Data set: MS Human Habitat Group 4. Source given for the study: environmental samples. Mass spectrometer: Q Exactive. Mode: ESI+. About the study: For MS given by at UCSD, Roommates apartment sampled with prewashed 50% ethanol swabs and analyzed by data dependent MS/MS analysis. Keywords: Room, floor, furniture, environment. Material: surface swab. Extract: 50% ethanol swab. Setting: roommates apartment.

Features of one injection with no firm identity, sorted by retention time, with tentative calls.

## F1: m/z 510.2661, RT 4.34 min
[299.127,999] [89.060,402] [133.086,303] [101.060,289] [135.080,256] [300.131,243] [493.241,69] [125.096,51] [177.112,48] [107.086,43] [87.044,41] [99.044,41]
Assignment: Small ions: 125.096 C8H13O+, 101.060 C5H9O2+, 89.060 C4H9O2+. Possible markers: 89.060 (polyethylene glycol unit). No confident formula. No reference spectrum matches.

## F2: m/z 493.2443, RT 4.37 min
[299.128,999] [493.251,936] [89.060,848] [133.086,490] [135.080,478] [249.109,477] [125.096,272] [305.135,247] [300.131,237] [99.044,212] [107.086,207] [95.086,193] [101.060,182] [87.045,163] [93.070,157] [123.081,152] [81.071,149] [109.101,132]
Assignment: Small ions: 125.096 C8H13O+, 123.081 C8H11O+, 109.101 C8H13+, 107.086 C8H11+, 101.060 C5H9O2+, 99.044 C5H7O2+, 95.086 C7H11+, 93.070 C7H9+, 89.060 C4H9O2+, 87.045 C4H7O2+, 81.071 C6H9+. Possible markers: 89.060 (polyethylene glycol unit). No confident formula. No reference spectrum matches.

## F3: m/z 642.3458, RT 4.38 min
[299.127,999](C18H19O4+) [89.060,771](C4H9O2+) [133.086,538] [135.080,340](C9H11O+) [300.131,215] [177.112,175](C8H17O4+) [87.045,170](C4H7O2+) [343.153,68](C20H23O5+) [80.055,60] [102.068,58] [625.322,48](C32H49O12+ (loss of NH3)) [124.081,44]
Assignment: Best ion formula, uncertain: C32H52NO12+.
Candidates for C32H48O12 [M+NH4]+, with the chance of each: CC(C)(c1ccc(O)cc1)c1ccc(OC(=O)OCCOCCOCCOCCOCCOCCOCCOCCO)cc1 (in silico) (0.10); other (0.90)

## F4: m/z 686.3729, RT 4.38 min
[299.127,999](C18H19O4+) [89.060,856](C4H9O2+) [133.086,582] [135.080,360](C9H11O+) [300.131,208] [87.045,189](C4H7O2+) [177.112,176](C8H17O4+) [102.068,79] [343.154,73](C20H23O5+) [80.055,54] [121.065,45](C8H9O+) [124.081,44] [221.138,42](C10H21O5+) [239.118,41]
Assignment: Best ion formula, uncertain: C34H56NO13+.

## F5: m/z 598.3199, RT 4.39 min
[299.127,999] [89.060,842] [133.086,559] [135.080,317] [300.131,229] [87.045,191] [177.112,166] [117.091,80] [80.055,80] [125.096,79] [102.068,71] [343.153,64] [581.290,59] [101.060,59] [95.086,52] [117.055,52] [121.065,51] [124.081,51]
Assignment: Small ions: 125.096 C8H13O+, 121.065 C8H9O+, 117.091 C6H13O2+, 117.055 C5H9O3+, 101.060 C5H9O2+, 95.086 C7H11+, 89.060 C4H9O2+, 87.045 C4H7O2+. Possible markers: 89.060 (polyethylene glycol unit). Formula candidates: C30H48NO11+ (score 0.31, explains 87%). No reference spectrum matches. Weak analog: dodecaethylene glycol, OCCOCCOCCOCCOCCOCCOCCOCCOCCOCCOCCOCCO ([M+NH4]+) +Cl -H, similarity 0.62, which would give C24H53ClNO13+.

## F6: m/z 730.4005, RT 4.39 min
[299.127,999](C18H19O4+) [89.060,795](C4H9O2+) [133.086,540] [135.080,373](C9H11O+) [300.131,213] [87.045,185](C4H7O2+) [177.112,172](C8H17O4+) [343.153,64](C20H23O5+) [102.068,61] [121.065,48](C8H9O+) [161.096,45](C11H13O+) [80.055,42] [131.070,42](C6H11O3+)
Assignment: Best ion formula, uncertain: C36H60NO14+.
Candidates for C36H56O14 [M+NH4]+, with the chance of each: CC(C)(c1ccc(O)cc1)c1ccc(OC(=O)OCCOCCOCCOCCOCCOCCOCCOCCOCCOCCO)cc1 (in silico) (0.10); other (0.90)

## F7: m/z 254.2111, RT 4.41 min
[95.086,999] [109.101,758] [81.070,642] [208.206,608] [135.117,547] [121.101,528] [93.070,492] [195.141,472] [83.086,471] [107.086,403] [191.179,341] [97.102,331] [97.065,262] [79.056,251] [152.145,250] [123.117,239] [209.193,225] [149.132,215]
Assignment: Losses from the precursor: CH2O2 to 208.206. Formula candidates: C15H28NO2+ (score 0.89, explains 79%). Top candidate: [M+H]+ of C15H27NO2. Assuming C15H28NO2+: main product ions: 208.206 C14H26N+, 191.179 C14H23+, 149.132 C11H17+, 135.117 C10H15+, 123.117 C9H15+, 121.101 C9H13+, 109.101 C8H13+, 107.086 C8H11+, 97.102 C7H13+, 97.065 C6H9O+, 95.086 C7H11+, 93.070 C7H9+, 83.086 C6H11+, 81.070 C6H9+. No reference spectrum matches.

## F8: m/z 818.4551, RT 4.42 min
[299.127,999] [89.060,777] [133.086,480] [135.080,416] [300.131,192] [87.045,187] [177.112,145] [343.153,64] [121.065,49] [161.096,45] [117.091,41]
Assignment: Small ions: 89.060 C4H9O2+, 87.045 C4H7O2+. Possible markers: 89.060 (polyethylene glycol unit). No confident formula. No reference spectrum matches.

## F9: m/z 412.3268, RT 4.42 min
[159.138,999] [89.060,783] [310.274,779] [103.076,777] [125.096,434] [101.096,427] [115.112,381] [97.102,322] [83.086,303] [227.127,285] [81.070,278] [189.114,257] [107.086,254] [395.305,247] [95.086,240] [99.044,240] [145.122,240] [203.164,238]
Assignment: Small ions: 125.096 C8H13O+, 115.112 C7H15O+, 107.086 C8H11+, 103.076 C5H11O2+, 101.096 C6H13O+, 99.044 C5H7O2+, 97.102 C7H13+, 95.086 C7H11+, 89.060 C4H9O2+, 83.086 C6H11+, 81.070 C6H9+. Possible markers: 89.060 (polyethylene glycol unit). No confident formula. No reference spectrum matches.

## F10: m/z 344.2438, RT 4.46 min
[240.232,999](C15H30NO+) [128.071,648](C6H10NO2+) [241.235,356] [100.076,332](C5H10NO+) [111.044,267](C6H7O2+) [326.233,208](C18H32NO4+ (loss of H2O)) [95.086,144](C7H11+) [114.092,139](C6H12NO+) [81.070,119](C6H9+) [101.060,106](C5H9O2+) [129.055,106](C6H9O3+) [328.190,100] [212.201,100](C13H26NO+) [83.086,94](C6H11+) [198.185,90](C12H24NO+) [163.148,89](C12H19+) [107.086,86](C8H11+) [109.101,85](C8H13+)
Assignment: Best ion formula, uncertain: C18H34NO5+.

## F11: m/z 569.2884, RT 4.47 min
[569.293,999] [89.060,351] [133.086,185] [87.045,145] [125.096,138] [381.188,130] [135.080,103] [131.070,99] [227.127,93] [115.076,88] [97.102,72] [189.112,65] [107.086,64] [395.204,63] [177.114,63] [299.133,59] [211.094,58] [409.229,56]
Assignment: Small ions: 125.096 C8H13O+, 115.076 C6H11O2+, 107.086 C8H11+, 97.102 C7H13+, 89.060 C4H9O2+, 87.045 C4H7O2+. Possible markers: 89.060 (polyethylene glycol unit). No confident formula. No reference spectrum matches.

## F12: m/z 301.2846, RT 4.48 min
[240.232,999](C15H30NO+ (loss of C2H7NO)) [241.235,199] [301.284,113](C17H37N2O2+ precursor)
Assignment: Likely lauramidopropyl dimethylamine oxide, CCCCCCCCCCCC(=O)NCCC[N+](C)(C)[O-] or a close isomer (C17H36N2O2, [M+H]+).
Candidates for C17H36N2O2 [M+H]+, with the chance of each: lauramidopropyl dimethylamine oxide, CCCCCCCCCCCC(=O)NCCC[N+](C)(C)[O-] (0.76); other (0.24)

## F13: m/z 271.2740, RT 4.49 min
[240.232,999](C15H30NO+ (loss of CH5N)) [271.274,398](C16H35N2O+ precursor) [241.235,202] [254.247,132](C16H32NO+ (loss of NH3)) [99.092,127](C5H11N2+) [100.076,74](C5H10NO+) [212.201,64](C13H26NO+ (loss of C3H9N))
Assignment: [M+H]+ of C16H34N2O; a weak lead is N-[3-(methylamino)propyl]dodecanamide, CCCCCCCCCCCC(=O)NCCCNC or something close to it.
Candidates for C16H34N2O [M+H]+, with the chance of each: N-[3-(methylamino)propyl]dodecanamide, CCCCCCCCCCCC(=O)NCCCNC (0.63); other (0.37)

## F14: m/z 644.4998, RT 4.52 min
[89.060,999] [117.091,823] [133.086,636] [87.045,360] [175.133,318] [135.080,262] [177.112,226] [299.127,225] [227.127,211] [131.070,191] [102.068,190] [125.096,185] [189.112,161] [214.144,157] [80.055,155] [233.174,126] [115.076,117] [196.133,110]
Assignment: Small ions: 125.096 C8H13O+, 117.091 C6H13O2+, 115.076 C6H11O2+, 89.060 C4H9O2+, 87.045 C4H7O2+. Possible markers: 89.060 (polyethylene glycol unit). No confident formula. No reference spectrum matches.

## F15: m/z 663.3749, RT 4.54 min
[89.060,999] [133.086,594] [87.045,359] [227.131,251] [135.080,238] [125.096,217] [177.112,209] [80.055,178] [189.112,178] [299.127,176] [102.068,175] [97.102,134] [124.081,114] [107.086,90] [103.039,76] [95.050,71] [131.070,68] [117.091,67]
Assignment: Small ions: 131.070 C6H11O3+, 125.096 C8H13O+, 117.091 C6H13O2+, 107.086 C8H11+, 103.039 C4H7O3+, 97.102 C7H13+, 95.050 C6H7O+, 89.060 C4H9O2+, 87.045 C4H7O2+. Possible markers: 89.060 (polyethylene glycol unit). No confident formula. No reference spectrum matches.

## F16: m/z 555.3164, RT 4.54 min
[555.315,999](C27H48NaO10+ precursor) [89.060,787](C4H9O2+) [125.096,521](C8H13O+) [133.086,477] [169.159,423](C11H21O+) [87.045,422](C4H7O2+) [115.076,379](C6H11O2+) [227.127,317](C12H19O4+) [107.086,276](C8H11+) [135.082,274] [97.102,250](C7H13+) [189.112,232](C9H17O4+) [95.086,229](C7H11+) [83.086,219](C6H11+) [101.060,218](C5H9O2+) [97.065,215](C6H9O+) [81.070,198](C6H9+) [109.103,188]
Assignment: Best ion formula, uncertain: C27H48NaO10+. Another ion of the same compound would help confirm this.

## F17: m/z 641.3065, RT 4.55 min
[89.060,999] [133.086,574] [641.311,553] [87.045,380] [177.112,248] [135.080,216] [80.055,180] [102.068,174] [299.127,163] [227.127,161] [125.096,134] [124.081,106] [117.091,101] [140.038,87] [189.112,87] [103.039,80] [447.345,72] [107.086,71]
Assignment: Small ions: 117.091 C6H13O2+, 107.086 C8H11+, 103.039 C4H7O3+, 89.060 C4H9O2+, 87.045 C4H7O2+. Possible markers: 89.060 (polyethylene glycol unit). Formula candidates: C34H45N2O10+ (score 0.16, explains 88%). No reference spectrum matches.

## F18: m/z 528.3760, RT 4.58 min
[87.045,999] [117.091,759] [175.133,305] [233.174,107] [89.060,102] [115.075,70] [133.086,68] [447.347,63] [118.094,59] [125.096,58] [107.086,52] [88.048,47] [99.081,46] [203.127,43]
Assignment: Small ions: 117.091 C6H13O2+, 115.075 C6H11O2+, 107.086 C8H11+, 89.060 C4H9O2+, 87.045 C4H7O2+. Formula candidates: C25H54NO10+ (score 0.08, explains 89%). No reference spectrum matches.

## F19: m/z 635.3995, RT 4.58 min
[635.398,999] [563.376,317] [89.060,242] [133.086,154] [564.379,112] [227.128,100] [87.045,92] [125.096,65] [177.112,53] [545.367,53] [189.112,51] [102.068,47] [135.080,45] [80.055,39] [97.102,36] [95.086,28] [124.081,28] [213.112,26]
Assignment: Small ions: 97.102 C7H13+, 95.086 C7H11+, 89.060 C4H9O2+, 87.045 C4H7O2+. Possible markers: 89.060 (polyethylene glycol unit). No confident formula. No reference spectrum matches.

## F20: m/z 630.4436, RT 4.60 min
[131.070,999](C6H11O3+) [89.060,364](C4H9O2+) [117.091,274](C6H13O2+) [133.086,218] [227.127,202](C12H19O4+) [189.112,172](C9H17O4+) [103.076,155](C5H11O2+) [87.044,144](C4H7O2+) [125.096,139](C8H13O+) [175.133,116](C9H19O3+) [115.076,95](C6H11O2+) [177.112,84](C8H17O4+) [101.060,73](C5H9O2+) [97.103,71] [447.346,70] [213.115,69] [135.081,68](C9H11O+) [132.074,67]
Assignment: [M+NH4]+ of C30H60O12; best candidate, uncertain: CCCCCCCC(=O)OCCOCCOCCOCCOCCOCCOCCOCCOCCOCCOCC. A better scan would help confirm this.
Candidates for C30H60O12 [M+NH4]+, with the chance of each: CCCCCCCC(=O)OCCOCCOCCOCCOCCOCCOCCOCCOCCOCCOCC (0.57); other (0.43)

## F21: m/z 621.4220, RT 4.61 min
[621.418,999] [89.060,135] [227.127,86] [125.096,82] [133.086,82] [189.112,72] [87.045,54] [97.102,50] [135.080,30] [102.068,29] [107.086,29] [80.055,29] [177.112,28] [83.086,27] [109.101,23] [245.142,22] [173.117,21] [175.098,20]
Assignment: Small ions: 109.101 C8H13+, 107.086 C8H11+, 97.102 C7H13+, 89.060 C4H9O2+, 87.045 C4H7O2+, 83.086 C6H11+. Possible markers: 89.060 (polyethylene glycol unit). Formula candidates: C32H61O11+ (score 0.31, explains 88%); C33H57N4O7+ (score 0.14, explains 96%). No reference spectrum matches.

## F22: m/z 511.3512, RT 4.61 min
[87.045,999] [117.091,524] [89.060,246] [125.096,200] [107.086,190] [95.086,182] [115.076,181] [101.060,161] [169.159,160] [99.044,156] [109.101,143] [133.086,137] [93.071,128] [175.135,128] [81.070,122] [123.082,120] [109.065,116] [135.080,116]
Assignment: Small ions: 117.091 C6H13O2+, 115.076 C6H11O2+, 109.101 C8H13+, 109.065 C7H9O+, 107.086 C8H11+, 101.060 C5H9O2+, 99.044 C5H7O2+, 95.086 C7H11+, 89.060 C4H9O2+, 87.045 C4H7O2+, 81.070 C6H9+. Possible markers: 89.060 (polyethylene glycol unit). No confident formula. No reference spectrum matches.

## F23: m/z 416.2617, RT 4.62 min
[100.076,999](C5H10NO+) [118.086,317](C5H12NO2+) [111.044,152](C6H7O2+) [398.283,141] [125.096,134](C8H13O+) [101.060,112](C5H9O2+) [97.102,109](C7H13+) [95.086,105](C7H11+) [189.112,103](C9H17O4+) [109.101,102](C8H13+) [107.086,91](C8H11+) [129.055,88](C6H9O3+) [81.070,86](C6H9+) [93.070,82](C7H9+) [153.128,81](C10H17O+) [83.086,78](C6H11+) [89.060,77](C4H9O2+) [135.117,73](C10H15+)
Assignment: Best ion formula, uncertain: C21H38NO7+. A better scan would help confirm this.

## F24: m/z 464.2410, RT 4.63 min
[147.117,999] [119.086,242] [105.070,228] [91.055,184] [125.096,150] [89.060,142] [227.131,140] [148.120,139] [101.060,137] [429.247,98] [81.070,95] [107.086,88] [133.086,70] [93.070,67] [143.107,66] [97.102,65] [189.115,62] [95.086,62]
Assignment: Small ions: 147.117 C11H15+, 125.096 C8H13O+, 119.086 C9H11+, 107.086 C8H11+, 105.070 C8H9+, 101.060 C5H9O2+, 97.102 C7H13+, 95.086 C7H11+, 93.070 C7H9+, 91.055 C7H7+, 89.060 C4H9O2+, 81.070 C6H9+. Possible markers: 91.055 (benzyl or tropylium). Formula candidates: C28H34NO5+ (score 0.12, explains 90%). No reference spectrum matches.

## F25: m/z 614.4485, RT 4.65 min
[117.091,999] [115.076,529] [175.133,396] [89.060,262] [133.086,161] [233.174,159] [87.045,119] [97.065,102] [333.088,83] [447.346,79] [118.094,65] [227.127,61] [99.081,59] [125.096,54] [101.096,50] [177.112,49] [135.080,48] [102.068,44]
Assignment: Small ions: 117.091 C6H13O2+, 115.076 C6H11O2+, 101.096 C6H13O+, 99.081 C6H11O+, 97.065 C6H9O+, 89.060 C4H9O2+, 87.045 C4H7O2+. Possible markers: 89.060 (polyethylene glycol unit). No confident formula. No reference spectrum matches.
